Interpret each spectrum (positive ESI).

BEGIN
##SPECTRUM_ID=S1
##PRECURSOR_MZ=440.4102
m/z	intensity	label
85.0691	100
95.0856	121	C7H11+
102.0917	285	C5H12NO+
133.1016	109
147.1189	75
149.0958	203	C10H13O+
159.1180	119	C12H15+
163.1443	99
173.1335	130	C13H17+
191.1774	82
283.2629	999	C18H35O2+
284.2670	272
300.2888	193	C18H38NO2+
340.3209	780	C21H42NO2+
341.3260	313
407.3236	83
423.3301	79
440.4118	200	precursor
END
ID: Tentative composition C27H54NO3+. Observed at 257 s.

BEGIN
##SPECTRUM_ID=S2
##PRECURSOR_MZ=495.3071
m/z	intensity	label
97.1005	41	C7H13+
98.9846	527	H4O4P+
109.1028	60
149.1336	74	C11H17+
155.0116	999	C3H8O5P+
173.1381	44
229.0488	100
END
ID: Tentative composition C24H48O8P+. A better scan would help confirm this. Observed at 259 s.

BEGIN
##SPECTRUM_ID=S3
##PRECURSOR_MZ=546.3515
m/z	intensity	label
86.0993	104
104.1070	316	C5H14NO+
105.1085	70
146.9819	215	C2H5NaO4P+
155.0147	69
164.9926	54	C2H7NaO5P+
172.9528	54
184.0769	70	C12H10NO+
247.2043	71	C15H28NaO+
291.2161	50
341.3062	106	C21H41O3+
342.3039	78
443.2507	46
487.1801	69
487.2788	999	C23H45NaO7P+ (loss of C3H9N)
488.2805	209
489.2586	79
546.3553	136	precursor
END
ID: Tentatively the lipid LPC 18:0 (C26H54NO7P, [M+Na]+). Observed at 262 s.

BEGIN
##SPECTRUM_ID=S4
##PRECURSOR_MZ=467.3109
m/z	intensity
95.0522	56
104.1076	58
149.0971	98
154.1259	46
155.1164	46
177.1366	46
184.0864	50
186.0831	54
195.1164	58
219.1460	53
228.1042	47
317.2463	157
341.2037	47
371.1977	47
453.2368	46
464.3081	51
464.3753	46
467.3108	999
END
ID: Low-mass fragments fit 149.0971 C10H13O+, 104.1076 C5H14NO+. Possible markers: 104.1076 (choline). Observed at 262 s.

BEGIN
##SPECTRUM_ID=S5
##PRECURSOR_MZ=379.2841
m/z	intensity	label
111.0463	62
123.0434	999	C7H7O2+
124.0474	72
137.0604	111	C8H9O2+
151.0740	52
163.0772	57
361.2734	223	C23H37O3+ (loss of H2O)
362.2737	42
END
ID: The ion is C23H39O4+. A better scan would help confirm this. Observed at 263 s.

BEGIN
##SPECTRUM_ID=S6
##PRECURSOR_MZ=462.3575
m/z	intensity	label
95.0859	68	C7H11+
107.0870	63	C8H11+
123.0791	61
142.0861	58
149.0982	146
151.0766	999	C9H11O2+
152.0789	116
161.1348	62
165.0914	75	C10H13O2+
173.1311	91
177.0936	58
177.1660	75
191.1059	241	C12H15O2+
203.1782	57
205.1226	132	C13H17O2+
217.1275	62
235.1665	60
419.2520	66
END
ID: Tentative composition C28H48NO4+. Class: Prenol lipids. Observed at 264 s.

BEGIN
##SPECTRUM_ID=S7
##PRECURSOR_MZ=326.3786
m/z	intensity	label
95.0842	28
105.0689	20
107.0864	27
184.2060	30	C12H26N+
186.2231	466	C12H28N+
187.2276	35
326.3781	999	precursor
END
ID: Tentatively Didecyl-dimethylammonium, CCCCCCCCCC[N+](C)(C)CCCCCCCCCC or a related isomer (C22H48N, [M]+). Observed at 266 s.
Chance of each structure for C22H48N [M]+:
- Didecyl-dimethylammonium, CCCCCCCCCC[N+](C)(C)CCCCCCCCCC: 0.58
- other: 0.42

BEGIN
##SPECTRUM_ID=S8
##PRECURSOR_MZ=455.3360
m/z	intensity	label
95.0849	52	C7H11+
107.0873	45
115.0361	223	C3H8NaO3+
121.0991	59
123.1181	53	C9H15+
135.1185	83
145.1026	59	C11H13+
147.1158	45
149.1333	45	C11H17+
159.1214	75
161.1335	74	C12H17+
175.1513	55
201.1655	76	C15H21+
203.1788	50
215.1797	108	C16H23+
243.2125	45	C18H27+
363.2849	52
455.3331	999	precursor
END
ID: Likely formula C24H48O6 ([M+Na]+, ion C24H48NaO6+). A better scan would help confirm this. Observed at 267 s.

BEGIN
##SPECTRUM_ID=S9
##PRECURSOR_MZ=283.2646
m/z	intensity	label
79.0549	187	C6H7+
81.0677	269
91.0529	184
93.0701	752	C7H9+
95.0848	550	C7H11+
97.0642	388	C6H9O+
97.1012	339	C7H13+
105.0707	164	C8H9+
107.0859	999	C8H11+
109.1007	617	C8H13+
111.0802	196	C7H11O+
111.1157	187
121.1016	654	C9H13+
122.1058	219
135.1176	633	C10H15+
139.1117	164	C9H15O+
149.1329	384	C11H17+
163.1489	334
END
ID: Likely formula C18H34O2 ([M+H]+, ion C18H35O2+). Observed at 268 s.

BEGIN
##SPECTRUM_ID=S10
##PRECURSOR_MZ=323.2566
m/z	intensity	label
91.0540	149	C7H7+
93.0695	183	C7H9+
95.0844	321
97.0614	172	C4H10NaO+
109.1021	621	C8H13+
121.1007	256	C9H13+
123.1142	120
135.1158	162
149.1318	123	C11H17+
150.1420	117
161.1309	175
186.2233	999
191.1755	112
205.1919	130
263.2315	112
293.2152	123
306.2821	162
323.2549	211	precursor
END
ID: Tentative composition C18H36NaO3+. Another ion of the same compound would help confirm this. Observed at 268 s.

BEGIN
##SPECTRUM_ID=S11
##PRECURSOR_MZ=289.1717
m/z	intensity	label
180.0811	42	C13H10N+
182.0958	65	C13H12N+
183.1060	109	C13H13N+•
197.1077	183	C13H13N2+ (loss of C7H8)
198.1164	999	C13H14N2+•
199.1180	160
200.1196	47
289.1705	83	precursor
END
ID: [M+H]+ of C20H20N2; best candidate, uncertain: DTPD, Cc1ccccc1Nc1ccc(Nc2ccccc2C)cc1. Class: Benzene and substituted derivatives. Observed at 271 s.
Chance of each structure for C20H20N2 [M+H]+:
- DTPD, Cc1ccccc1Nc1ccc(Nc2ccccc2C)cc1: 0.66
- 1-N,4-N-bis(4-methylphenyl)benzene-1,4-diamine, Cc1ccc(Nc2ccc(Nc3ccc(C)cc3)cc2)cc1: 0.08
- 1-N,4-N-bis(3-methylphenyl)benzene-1,4-diamine, Cc1cccc(Nc2ccc(Nc3cccc(C)c3)cc2)c1: 0.03
- other: 0.23

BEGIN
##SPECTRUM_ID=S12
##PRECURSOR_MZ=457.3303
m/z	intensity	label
119.0863	345	C9H11+
121.0990	442
135.1177	250	C10H15+
145.1035	281
147.1179	289	C11H15+
149.1347	452
159.1201	437
173.1314	297
175.1497	520	C13H19+
177.1662	999
185.1327	374	C14H17+
189.1266	233	C13H17O+
189.1642	481	C14H21+
203.1435	301	C14H19O+
203.1804	374	C15H23+
217.1602	417	C15H21O+
231.1359	260
245.1530	534	C16H21O2+
END
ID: Likely formula C29H44O4 ([M+H]+, ion C29H45O4+). Observed at 273 s.

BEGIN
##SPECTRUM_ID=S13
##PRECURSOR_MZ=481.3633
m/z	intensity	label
95.0834	88
133.1009	102
135.1159	75
147.1161	86	C11H15+
161.1315	90
163.1493	135	C12H19+
175.1498	161	C13H19+
177.1644	91	C13H21+
189.1657	80
203.1797	105	C15H23+
215.1807	108	C16H23+
216.1806	75
217.1942	100
221.1904	103	C15H25O+
229.1955	102	C17H25+
247.2088	84
441.3683	94
481.3635	999	precursor
END
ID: Likely formula C30H50O3 ([M+Na]+, ion C30H50NaO3+). A better scan would help confirm this. Observed at 280 s.

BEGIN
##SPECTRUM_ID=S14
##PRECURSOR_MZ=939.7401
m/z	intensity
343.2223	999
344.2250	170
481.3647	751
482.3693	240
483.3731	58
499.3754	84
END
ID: The ion is C60H100NaO6+. Another ion of the same compound would help confirm this. Observed at 282 s.

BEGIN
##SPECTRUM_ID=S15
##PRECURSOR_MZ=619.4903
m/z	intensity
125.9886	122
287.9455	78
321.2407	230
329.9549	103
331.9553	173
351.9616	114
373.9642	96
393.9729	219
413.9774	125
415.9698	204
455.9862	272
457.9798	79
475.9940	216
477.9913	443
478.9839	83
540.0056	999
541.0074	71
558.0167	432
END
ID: Tentative composition C36H68NaO6+. A better scan would help confirm this. Some main peaks are unassigned, so the spectrum may be mixed. Observed at 284 s.

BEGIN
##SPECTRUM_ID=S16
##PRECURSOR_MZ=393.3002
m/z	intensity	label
95.0852	46	C7H11+
117.0627	58
123.0439	999	C7H7O2+
124.0463	132
137.0605	120	C8H9O2+
138.0644	55
143.0896	52
147.0833	52
147.1002	49
149.0243	96	C8H5O3+
149.0624	132
151.0625	63
157.1044	48
170.1127	60
221.0487	66
227.2108	51
347.2952	87	C23H39O2+ (loss of CH2O2)
375.2867	73
END
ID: Likely formula C24H40O4 ([M+H]+, ion C24H41O4+). Observed at 285 s.

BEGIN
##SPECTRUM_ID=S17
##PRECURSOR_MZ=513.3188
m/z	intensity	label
95.0845	51
98.9851	189	H4O4P+
109.1002	157
110.0709	51
110.0855	54
111.1184	47
115.0782	47
137.1311	77
155.0113	184	C3H8O5P+
173.0222	146	C3H10O6P+
173.0995	49
207.0818	50	C15H11O+
211.0217	54
247.0560	89
341.2129	77
341.3056	999	C21H41O3+
342.3062	270
375.1793	57	C14H32O9P+
END
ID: Probably LPG 18:0, C24H49O9P, as [M+H]+. Observed at 286 s.

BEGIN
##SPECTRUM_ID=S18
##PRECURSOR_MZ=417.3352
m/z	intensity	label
93.0648	83
107.0842	121
119.0838	143
129.0712	120	C10H9+
131.0872	182
133.1043	187
135.1176	82	C10H15+
137.0601	999	C8H9O2+
139.0688	82
141.0688	80
145.1031	123
157.1004	95
159.1156	94
161.1285	79
173.1319	82	C13H17+
187.1450	90
197.1333	79	C15H17+
215.1805	78	C16H23+
END
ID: Tentative composition C27H45O3+. Class: Steroids and steroid derivatives. Observed at 287 s.
Chance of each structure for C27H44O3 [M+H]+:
- Tacalcitol, C=C1C(=CC=C2CCCC3(C)C2CCC3C(C)CCC(O)C(C)C)CC(O)CC1O: 0.35
- other: 0.65

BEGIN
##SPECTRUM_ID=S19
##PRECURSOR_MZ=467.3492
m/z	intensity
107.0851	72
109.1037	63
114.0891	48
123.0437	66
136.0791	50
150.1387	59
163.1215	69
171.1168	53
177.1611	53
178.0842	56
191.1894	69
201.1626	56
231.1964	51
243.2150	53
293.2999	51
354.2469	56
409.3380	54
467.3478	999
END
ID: Tentative composition C29H48NaO3+. Observed at 295 s.

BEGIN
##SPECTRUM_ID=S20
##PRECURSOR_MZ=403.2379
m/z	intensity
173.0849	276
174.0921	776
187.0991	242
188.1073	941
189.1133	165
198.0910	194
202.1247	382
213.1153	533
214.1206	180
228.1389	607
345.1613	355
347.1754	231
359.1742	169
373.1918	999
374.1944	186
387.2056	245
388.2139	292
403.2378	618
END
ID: Losses from the precursor: C4H8 to 347.1754. Tentative formulas, best first: C18H35N4O4S+, score 0.41. Observed at 298 s.

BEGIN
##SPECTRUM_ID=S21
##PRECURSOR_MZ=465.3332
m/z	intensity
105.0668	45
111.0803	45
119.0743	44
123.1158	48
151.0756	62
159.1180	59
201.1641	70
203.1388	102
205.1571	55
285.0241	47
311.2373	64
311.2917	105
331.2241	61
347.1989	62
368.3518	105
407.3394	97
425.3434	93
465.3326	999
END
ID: The ion is C29H46NaO3+. Another ion of the same compound would help confirm this. Observed at 301 s.

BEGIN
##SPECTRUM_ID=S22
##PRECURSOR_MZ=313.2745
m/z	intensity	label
81.0704	335	C6H9+
91.0544	378	C7H7+
93.0698	600	C7H9+
95.0859	922	C7H11+
97.0656	349	C6H9O+
105.0704	652	C8H9+
107.0860	725	C8H11+
109.1007	999	C8H13+
111.0816	217	C7H11O+
119.0874	517
121.1022	818	C9H13+
133.1014	596
135.1158	392
147.1177	600	C11H15+
149.1329	374	C11H17+
161.1344	396
175.1500	367
245.2292	265
END
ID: Likely formula C19H36O3 ([M+H]+, ion C19H37O3+). Observed at 303 s.

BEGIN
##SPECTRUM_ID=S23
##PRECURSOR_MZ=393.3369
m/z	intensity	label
93.0649	57
107.0838	46
123.0440	999	C7H7O2+
124.0471	127
125.0502	50
131.0872	53
137.0605	127	C8H9O2+
138.0679	43
147.1172	47	C11H15+
157.0820	47
165.0755	51
175.1466	43
177.1102	43
190.1693	49
199.1258	43
203.1758	73
255.2155	44
375.3222	84
END
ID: Tentative composition C25H45O3+. A better scan would help confirm this. Observed at 327 s.

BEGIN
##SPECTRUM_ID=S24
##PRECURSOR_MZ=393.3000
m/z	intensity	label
54.0104	42
83.0524	47
97.0625	43
111.0479	101
123.0213	55
123.0438	999	C7H7O2+
124.0482	118
134.0378	44
135.1236	45
137.0602	47	C8H9O2+
149.0581	71
151.0771	51
151.1490	51	C11H19+
155.0866	45	C12H11+
177.0889	91
333.2746	64
361.2703	92
362.2686	45
END
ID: Likely formula C24H40O4 ([M+H]+, ion C24H41O4+). Observed at 332 s.

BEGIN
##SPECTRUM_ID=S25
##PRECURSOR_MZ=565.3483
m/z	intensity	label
89.0592	138	C4H9O2+
97.0978	69
98.9836	112	H4O4P+
121.1001	87
131.0894	71
137.0001	120	C3H6O4P+
140.9018	67
145.0872	999	C7H13O3+
146.0902	122
151.0952	69
153.1189	69
155.0134	400
166.1286	126
211.0346	108
243.2179	73
281.0762	148
472.2615	71
495.3118	93	C24H48O8P+ (loss of C4H6O)
END
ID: Tentative composition C28H54O9P+. Observed at 336 s.

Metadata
Sample origin: Mus musculus
Acquired on: impact
Study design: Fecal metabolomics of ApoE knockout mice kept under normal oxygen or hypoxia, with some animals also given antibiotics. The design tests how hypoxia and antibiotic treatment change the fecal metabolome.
Material: feces
Genotype: ApoE knockout
Project: ApoE-Knockout Mice Hypoxia Antibiotics
